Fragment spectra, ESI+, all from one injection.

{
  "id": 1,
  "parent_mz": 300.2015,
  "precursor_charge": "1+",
  "data": {"70.0654": 13, "72.0812": 6, "80.9480": 33, "86.0965": 10, "87.0441": [100, "C4H7O2+"], "89.0597": [64, "C4H9O2+"], "116.0707": 10, "131.0705": [21, "C6H11O3+"], "133.0858": 41, "136.0619": 13, "164.9207": 7, "177.1125": 6, "180.8947": 7, "187.0816": 7, "201.1238": 6, "219.1227": [36, "C10H19O5+ (C2H11NO2 lost)"], "237.1333": [18, "C10H21O6+ (C2H9NO lost)"], "283.1747": [28, "C12H27O7+ (NH3 lost)"]}
}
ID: [M+NH4]+ of C12H26O7, probably Hexaethylene glycol, OCCOCCOCCOCCOCCOCCO. Likely class: Organooxygen compounds. Estimated probability 0.78. Elutes at 66 s.
Ranked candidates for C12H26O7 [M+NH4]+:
- Hexaethylene glycol, OCCOCCOCCOCCOCCOCCO (0.78)
- other (0.22)

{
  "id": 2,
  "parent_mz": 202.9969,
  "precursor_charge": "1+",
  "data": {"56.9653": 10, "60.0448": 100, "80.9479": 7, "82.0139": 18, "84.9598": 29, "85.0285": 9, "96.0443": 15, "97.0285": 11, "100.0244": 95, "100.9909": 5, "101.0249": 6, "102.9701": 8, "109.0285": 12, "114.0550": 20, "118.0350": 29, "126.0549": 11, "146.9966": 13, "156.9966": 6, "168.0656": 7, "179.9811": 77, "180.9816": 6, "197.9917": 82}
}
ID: Not annotated. Elutes at 66 s.

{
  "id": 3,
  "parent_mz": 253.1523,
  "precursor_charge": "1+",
  "data": {"80.9480": 83, "81.0338": [19, "C5H5O+"], "82.9448": 26, "84.9596": 8, "86.0966": [8, "C5H12N+"], "87.0441": [91, "C4H7O2+"], "89.0600": 7, "103.0391": [14, "C4H7O3+"], "109.0284": [28, "C6H5O2+"], "127.0389": [22, "C6H7O3+"], "128.0196": 7, "131.0707": [16, "C6H11O3+"], "154.0840": [15, "C6H13NNaO2+ (C5H9NO lost)"], "185.0295": 23, "203.0402": 6, "207.0653": 6, "212.8913": 6, "213.0242": 14, "230.9024": 13, "230.9222": 13, "231.0350": 26, "253.1521": [100, "precursor"]}
}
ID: Tentative composition C11H22N2NaO3+. This scan alone may not settle the call. Estimated probability 0.81. Elutes at 69 s.
Ranked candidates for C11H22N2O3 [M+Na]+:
- Leucylvaline, CC(C)CC(N)C(=O)NC(C(=O)O)C(C)C (0.17)
- CC(C)NCCC(=O)NC(C(=O)O)C(C)C (0.05)
- CCCNC(C)C(=O)NC(C(=O)O)C(C)C (in silico) (0.03)
- other (0.75)

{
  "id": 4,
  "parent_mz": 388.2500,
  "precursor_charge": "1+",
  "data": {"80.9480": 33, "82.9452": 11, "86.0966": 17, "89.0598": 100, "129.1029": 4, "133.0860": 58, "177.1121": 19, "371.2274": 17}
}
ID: Small ions: 89.0598 C4H9O2+, 86.0966 C5H12N+. Commonly read as 89.0598 (polyethylene glycol unit), 86.0966 (leucine or isoleucine immonium), though other structures fit. Elutes at 70 s.

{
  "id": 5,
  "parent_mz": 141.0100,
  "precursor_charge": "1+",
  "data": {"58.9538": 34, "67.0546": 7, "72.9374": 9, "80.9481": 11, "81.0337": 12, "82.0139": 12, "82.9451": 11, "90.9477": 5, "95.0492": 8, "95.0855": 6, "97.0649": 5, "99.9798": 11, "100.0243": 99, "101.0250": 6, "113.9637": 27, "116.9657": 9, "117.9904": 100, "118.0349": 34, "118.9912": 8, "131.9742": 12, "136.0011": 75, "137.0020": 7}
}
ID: Small ions: 81.0337 C5H5O+. Elutes at 71 s.

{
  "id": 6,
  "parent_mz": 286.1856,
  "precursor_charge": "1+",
  "data": {"86.0964": 6, "87.0441": [100, "C4H7O2+"], "131.0704": [18, "C6H11O3+"], "219.1229": [22, "C10H19O5+ (CH9NO2 lost)"], "237.1334": [5, "C10H21O6+ (CH7NO lost)"]}
}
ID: C11H28NO7+; most likely C11H24O7 as [M+NH4]+. No structure assigned. Estimated probability 0.70. Elutes at 72 s.
Ranked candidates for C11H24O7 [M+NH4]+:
- COC(O)COCCOCCOCCOCCO (0.15)
- other (0.85)

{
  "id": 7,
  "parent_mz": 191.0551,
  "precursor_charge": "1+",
  "data": {"69.0337": [15, "C4H5O+"], "71.0495": [7, "C4H7O+"], "73.0287": [13, "C3H5O2+"], "80.9480": 20, "81.0335": [20, "C5H5O+"], "85.0285": [14, "C4H5O2+"], "97.0284": [100, "C5H5O2+ (C2H6O4 lost)"], "99.0440": [25, "C5H7O2+ (C2H4O4 lost)"], "100.0244": 10, "109.0285": [16, "C6H5O2+ (CH6O4 lost)"], "110.0089": 8, "116.9665": 10, "125.0235": [14, "C6H5O3+ (CH6O3 lost)"], "127.0390": [33, "C6H7O3+ (CH2O2 + H2O lost)"], "128.0192": 94, "132.8900": 9, "137.0599": 10, "139.9825": 18, "146.0299": 18, "149.9403": 20, "167.9771": 23, "173.0807": 8}
}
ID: Tentative composition C7H11O6+. Estimated probability 0.56. Elutes at 74 s.

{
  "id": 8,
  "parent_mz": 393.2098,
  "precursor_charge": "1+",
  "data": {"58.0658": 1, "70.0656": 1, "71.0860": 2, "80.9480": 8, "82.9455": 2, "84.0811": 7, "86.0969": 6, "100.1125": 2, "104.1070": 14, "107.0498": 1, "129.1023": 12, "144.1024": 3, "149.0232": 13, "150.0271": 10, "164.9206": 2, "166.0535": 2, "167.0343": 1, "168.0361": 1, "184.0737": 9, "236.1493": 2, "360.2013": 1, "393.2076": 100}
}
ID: Small ions: 144.1024 C7H14NO2+, 129.1023 C6H13N2O+, 107.0498 C7H7O+, 104.1070 C5H14NO+, 100.1125 C6H14N+, 86.0969 C5H12N+, 84.0811 C5H10N+, 71.0860 C5H11+, 70.0656 C4H8N+, 58.0658 C3H8N+. Commonly read as 104.1070 (choline), 84.0811 (lysine or pipecolate immonium), though other structures fit. Elutes at 77 s.

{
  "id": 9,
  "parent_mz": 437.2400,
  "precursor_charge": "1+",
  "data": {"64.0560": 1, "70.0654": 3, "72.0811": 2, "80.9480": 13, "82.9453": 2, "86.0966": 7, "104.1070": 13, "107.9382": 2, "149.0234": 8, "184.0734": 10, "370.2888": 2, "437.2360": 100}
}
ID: Small ions: 104.1070 C5H14NO+, 86.0966 C5H12N+, 72.0811 C4H10N+, 70.0654 C4H8N+. Commonly read as 104.1070 (choline), 70.0654 (proline immonium), though other structures fit. Elutes at 77 s.

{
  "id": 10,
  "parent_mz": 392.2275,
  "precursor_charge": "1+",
  "data": {"57.0704": [8, "C4H9+"], "58.0656": [5, "C3H8N+"], "71.0859": [12, "C5H11+"], "72.0810": [5, "C4H10N+"], "80.9481": 7, "84.0808": [5, "C5H10N+"], "86.0965": [5, "C5H12N+"], "100.1120": [5, "C6H14N+"], "129.1024": 4, "144.1018": [6, "C7H14NO2+"], "149.0235": [78, "C8H5O3+"], "150.0270": 12, "166.0537": 7, "167.0342": [7, "C8H7O4+"], "236.1491": [5, "C10H22NO5+"], "360.2018": [9, "C17H30NO7+ (CH4O lost)"], "392.2289": [100, "precursor"]}
}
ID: Tentative composition C18H34NO8+. This scan alone may not settle the call. Estimated probability 0.79. Elutes at 78 s.

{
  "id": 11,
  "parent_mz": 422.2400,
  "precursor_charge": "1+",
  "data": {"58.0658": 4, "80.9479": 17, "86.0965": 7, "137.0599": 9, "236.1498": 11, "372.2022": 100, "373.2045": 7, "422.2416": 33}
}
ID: Ranked ion formulas (unconfirmed): C19H36NO9+ (70% of fragment height). Assuming C19H36NO9+: fragment formulas: 372.2022 C18H30NO7+, 236.1498 C10H22NO5+, 137.0599 C8H9O2+, 86.0965 C5H12N+, 58.0658 C3H8N+. Elutes at 78 s.

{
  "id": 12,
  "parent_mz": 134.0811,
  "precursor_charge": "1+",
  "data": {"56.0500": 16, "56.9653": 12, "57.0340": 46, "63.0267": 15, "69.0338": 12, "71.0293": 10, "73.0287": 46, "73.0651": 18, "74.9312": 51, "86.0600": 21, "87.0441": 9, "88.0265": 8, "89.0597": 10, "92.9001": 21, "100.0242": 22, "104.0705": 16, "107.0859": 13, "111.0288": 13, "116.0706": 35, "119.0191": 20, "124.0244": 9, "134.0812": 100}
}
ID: The ion is C5H12NO3+. Elutes at 80 s.

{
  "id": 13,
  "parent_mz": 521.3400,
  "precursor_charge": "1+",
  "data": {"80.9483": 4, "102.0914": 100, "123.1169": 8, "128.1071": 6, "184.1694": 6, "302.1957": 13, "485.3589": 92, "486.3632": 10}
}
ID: Small ions: 128.1071 C7H14NO+, 123.1169 C9H15+, 102.0914 C5H12NO+. Elutes at 81 s.

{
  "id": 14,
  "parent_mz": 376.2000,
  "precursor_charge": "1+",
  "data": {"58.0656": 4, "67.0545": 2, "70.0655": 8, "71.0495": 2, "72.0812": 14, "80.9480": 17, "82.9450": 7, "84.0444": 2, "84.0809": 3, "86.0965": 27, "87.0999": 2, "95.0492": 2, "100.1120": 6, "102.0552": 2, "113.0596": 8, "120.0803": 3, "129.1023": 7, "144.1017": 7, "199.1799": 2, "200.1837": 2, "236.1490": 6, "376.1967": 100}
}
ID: Small ions: 129.1023 C6H13N2O+, 120.0803 C8H10N+, 113.0596 C6H9O2+, 102.0552 C4H8NO2+, 100.1120 C6H14N+, 95.0492 C6H7O+, 86.0965 C5H12N+, 84.0809 C5H10N+, 84.0444 C4H6NO+, 72.0812 C4H10N+, 71.0495 C4H7O+, 70.0655 C4H8N+, 67.0545 C5H7+, 58.0656 C3H8N+. Commonly read as 86.0965 (leucine or isoleucine immonium), 70.0655 (proline immonium), though other structures fit. Elutes at 84 s.

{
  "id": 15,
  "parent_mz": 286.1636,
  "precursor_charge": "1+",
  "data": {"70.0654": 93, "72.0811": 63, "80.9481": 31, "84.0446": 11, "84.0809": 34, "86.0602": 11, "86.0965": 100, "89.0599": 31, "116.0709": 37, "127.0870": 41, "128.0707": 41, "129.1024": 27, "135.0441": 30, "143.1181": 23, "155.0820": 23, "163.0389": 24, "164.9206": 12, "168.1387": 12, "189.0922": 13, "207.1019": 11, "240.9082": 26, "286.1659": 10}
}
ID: Small ions: 168.1387 C10H18NO+, 143.1181 C7H15N2O+, 129.1024 C6H13N2O+, 128.0707 C6H10NO2+, 127.0870 C6H11N2O+, 116.0709 C5H10NO2+, 89.0599 C4H9O2+, 86.0965 C5H12N+, 86.0602 C4H8NO+, 84.0809 C5H10N+, 84.0446 C4H6NO+, 72.0811 C4H10N+, 70.0654 C4H8N+. Commonly read as 89.0599 (polyethylene glycol unit), 86.0965 (leucine or isoleucine immonium), 84.0809 (lysine or pipecolate immonium), though other structures fit. Elutes at 84 s.

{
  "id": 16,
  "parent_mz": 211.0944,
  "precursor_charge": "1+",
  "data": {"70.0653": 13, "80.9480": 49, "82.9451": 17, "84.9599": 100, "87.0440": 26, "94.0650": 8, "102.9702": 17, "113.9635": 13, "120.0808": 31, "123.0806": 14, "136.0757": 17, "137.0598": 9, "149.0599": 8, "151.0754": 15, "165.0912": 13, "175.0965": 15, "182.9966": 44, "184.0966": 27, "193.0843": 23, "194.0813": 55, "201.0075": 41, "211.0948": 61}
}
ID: Precursor loses H2O to 193.0843. Small ions: 136.0757 C8H10NO+, 120.0808 C8H10N+, 94.0650 C6H8N+, 87.0440 C4H7O2+, 70.0653 C4H8N+. Commonly read as 136.0757 (tyrosine immonium), 120.0808 (phenylalanine immonium), though other structures fit. Elutes at 85 s.

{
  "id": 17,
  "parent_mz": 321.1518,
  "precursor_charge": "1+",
  "data": {"126.0549": 7, "303.1409": [100, "C12H24NaO7+ (H2O lost)"], "304.1440": 7, "321.1543": [34, "precursor"]}
}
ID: Tentative composition C12H26NaO8+. This scan alone may not settle the call. Estimated probability 0.83. Elutes at 86 s.

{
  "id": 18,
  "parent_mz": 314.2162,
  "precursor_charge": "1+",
  "data": {"70.0653": 8, "72.0809": 8, "80.9480": 27, "82.9451": 9, "84.0808": 9, "86.0965": 11, "87.0441": [10, "C4H7O2+"], "89.0597": [100, "C4H9O2+"], "103.0389": [29, "C4H7O3+"], "129.1021": 5, "131.0702": [6, "C6H11O3+"], "133.0859": 63, "175.0963": 5, "177.1120": 19, "195.1223": [5, "C8H19O5+"], "239.1491": [4, "C10H23O6+ (C3H9NO lost)"], "283.1747": [58, "C12H27O7+ (CH5N lost)"], "297.1528": 7}
}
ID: C13H32NO7+; most likely C13H28O7 as [M+NH4]+. No structure assigned. Estimated probability 0.82. Elutes at 88 s.
Ranked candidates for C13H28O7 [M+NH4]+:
- hexaethylene glycol monomethyl ether, COCCOCCOCCOCCOCCOCCO (0.46)
- other (0.54)

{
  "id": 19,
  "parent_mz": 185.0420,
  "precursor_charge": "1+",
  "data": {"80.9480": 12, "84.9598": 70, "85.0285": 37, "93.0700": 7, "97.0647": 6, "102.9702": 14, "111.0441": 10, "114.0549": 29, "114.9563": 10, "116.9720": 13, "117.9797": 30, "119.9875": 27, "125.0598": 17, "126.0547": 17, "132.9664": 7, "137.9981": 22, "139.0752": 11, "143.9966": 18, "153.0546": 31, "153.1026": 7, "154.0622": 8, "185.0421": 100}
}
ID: Tentative composition C6H10NaO5+. This scan alone may not settle the call. Much of the strong signal is not assigned to this ion. Elutes at 92 s.

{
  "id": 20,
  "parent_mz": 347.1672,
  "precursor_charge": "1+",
  "data": {"86.0965": 8, "125.0596": [7, "C7H9O2+"], "153.0546": [41, "C8H9O3+"], "154.0625": 7, "170.0573": 6, "185.0808": [100, "C9H13O4+"], "186.0842": 6, "347.1678": [54, "precursor"]}
}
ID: Tentative composition C14H28NaO8+. This ion alone may not settle the call. Estimated probability 0.73. Elutes at 94 s.

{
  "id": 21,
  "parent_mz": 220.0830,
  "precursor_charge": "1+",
  "data": {"69.0338": [2, "C4H5O+"], "84.9597": 2, "86.0965": 3, "87.0441": [28, "C4H7O2+"], "88.0475": 3, "90.9765": 4, "100.0244": 4, "107.0855": 2, "109.0647": 3, "115.0752": 3, "153.0549": 2, "159.0669": [3, "C8H7N4+ (CH3NO2 lost)"], "161.0595": 2, "175.0615": [5, "C8H7N4O+ (CH3NO lost)"], "177.0767": [3, "C8H9N4O+ (HNCO lost)"], "178.0724": [3, "C7H8N5O+ (C2H2O lost)"], "179.9811": 10, "185.0459": [6, "C9H5N4O+ (H2O + NH3 lost)"], "192.0878": [10, "C8H10N5O+ (CO lost)"], "197.9916": 10, "202.0721": [15, "C9H8N5O+ (H2O lost)"], "220.0829": [100, "precursor"]}
}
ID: [M+H]+ of C9H9N5O2; a weak lead is 2-amino-6-propanoyl-3H-pteridin-4-one, CCC(=O)c1cnc2nc(N)[nH]c(=O)c2n1 or something close to it. Estimated probability 0.50. Elutes at 94 s.

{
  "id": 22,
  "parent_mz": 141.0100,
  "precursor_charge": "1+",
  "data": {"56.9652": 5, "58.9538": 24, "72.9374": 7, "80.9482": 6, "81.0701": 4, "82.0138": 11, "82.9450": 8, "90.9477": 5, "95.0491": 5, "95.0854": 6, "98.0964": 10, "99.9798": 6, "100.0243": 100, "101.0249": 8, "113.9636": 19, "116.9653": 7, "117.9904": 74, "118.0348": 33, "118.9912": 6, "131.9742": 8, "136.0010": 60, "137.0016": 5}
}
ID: Not annotated. Elutes at 94 s.

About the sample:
Source given for the study: environmental samples
Acquired on: Q Exactive
Preparation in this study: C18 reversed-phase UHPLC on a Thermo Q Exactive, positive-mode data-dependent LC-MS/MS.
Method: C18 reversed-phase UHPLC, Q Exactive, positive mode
Title: EMP 500 Metabolomics
